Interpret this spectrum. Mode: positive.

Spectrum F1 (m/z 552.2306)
- strong, >25%: 120.0808 [C8H10N+] / 159.0764 [C6H11N2O3+] / 295.1293 [C14H19N2O5+] / 187.0714 [C7H11N2O4+] / 258.1085 [C10H16N3O5+] / 191.1181 [C11H15N2O+]
- weak, <25%: 148.0605 [C5H10NO4+] / 213.0875 [C9H13N2O4+] / 405.1770 [C19H25N4O6+ loss of C5H9NO4] / 219.1133 [C12H15N2O2+] / 141.0660 [C6H9N2O2+] / 377.1827 / 360.1552 [C18H22N3O5+ loss of C6H12N2O5] / 366.1673 / 185.0930 / 130.0499 [C5H8NO3+] / 310.1758 / 213.1237 / 230.1133 / 277.1201 / 289.1187 / 258.0621 / 382.7355 / 240.1000 / 84.0442 / 125.0720
Result: Tentative composition C24H34N5O10+. Observed at 2.8 min.

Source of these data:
Source: Amycolatopsis japonicum
Instrument: Orbitrap ID-X
Preparation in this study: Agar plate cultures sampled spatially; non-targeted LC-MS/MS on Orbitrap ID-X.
This injection: setting: agar plate
Dataset: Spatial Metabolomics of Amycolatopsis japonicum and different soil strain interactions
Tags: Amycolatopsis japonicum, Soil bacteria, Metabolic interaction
